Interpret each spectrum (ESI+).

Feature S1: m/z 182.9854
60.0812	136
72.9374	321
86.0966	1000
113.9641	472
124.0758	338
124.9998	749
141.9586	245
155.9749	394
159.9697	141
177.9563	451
Reads as inorganic or metal-containing ion. Estimated probability 0.80. It comes off at 0.6 min.

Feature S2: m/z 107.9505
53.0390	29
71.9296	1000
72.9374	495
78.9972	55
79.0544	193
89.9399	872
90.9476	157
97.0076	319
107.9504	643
Reads as inorganic or metal-containing ion. Estimated probability 0.80. It comes off at 0.6 min.

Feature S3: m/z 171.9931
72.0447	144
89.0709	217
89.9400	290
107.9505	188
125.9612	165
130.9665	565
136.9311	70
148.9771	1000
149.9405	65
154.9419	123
Reads as inorganic or metal-containing ion. Estimated probability 0.80. It comes off at 0.6 min.

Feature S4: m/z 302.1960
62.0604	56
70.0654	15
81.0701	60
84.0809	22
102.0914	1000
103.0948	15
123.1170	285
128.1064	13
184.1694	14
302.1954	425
Tentatively CC1(C)CC(OC(=O)CCC(=O)O)CC(C)(C)N1CCO (C15H27NO5, [M+H]+). Estimated probability 0.66. It comes off at 0.6 min.
Structure candidates for C15H27NO5 [M+H]+, most likely first: 0.66 CC1(C)CC(OC(=O)CCC(=O)O)CC(C)(C)N1CCO | 0.05 CC1(C)CC(O)CC(C)(C)N1CCOC(=O)CCC(=O)O | 0.04 CCON1C(C)(C)CC(OC(=O)CCC(=O)O)CC1(C)C | 0.03 CC(O)N1C(C)(C)CC(OC(=O)CCC(=O)O)CC1(C)C | 0.22 something else
Annotated peaks: 62.0604 C2H8NO+ | 81.0701 C6H9+ | 102.0914 C5H12NO+ | 123.1170 C9H15+ (C6H13NO5 lost) | 302.1954 C15H28NO5+ precursor

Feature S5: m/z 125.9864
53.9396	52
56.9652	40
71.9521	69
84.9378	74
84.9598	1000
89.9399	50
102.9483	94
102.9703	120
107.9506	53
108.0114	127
Reads as inorganic or metal-containing ion. Estimated probability 0.80. It comes off at 0.6 min.

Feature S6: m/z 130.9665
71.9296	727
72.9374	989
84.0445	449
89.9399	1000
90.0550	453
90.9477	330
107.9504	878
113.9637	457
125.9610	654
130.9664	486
Probably not a sample metabolite as such: iron adduct ion, FeC2H5NO2+. Estimated probability 0.97. It comes off at 0.6 min.

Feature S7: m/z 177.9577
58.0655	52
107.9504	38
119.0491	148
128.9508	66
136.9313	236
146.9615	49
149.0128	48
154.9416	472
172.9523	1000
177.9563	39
Reads as inorganic or metal-containing ion. Estimated probability 0.80. It comes off at 0.6 min.

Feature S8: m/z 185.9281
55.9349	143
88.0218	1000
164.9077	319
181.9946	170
Reads as inorganic or metal-containing ion. This scan alone may not settle the call. Estimated probability 0.78. It comes off at 0.6 min.

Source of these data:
Source: Mus musculus
Acquired on: Q Exactive
Preparation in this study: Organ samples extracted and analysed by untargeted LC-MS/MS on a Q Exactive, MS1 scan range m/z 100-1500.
Sample: sex: female; material: brain
Title: ABX 3D Mouse Plates 22-28
Tags: 3DMouse
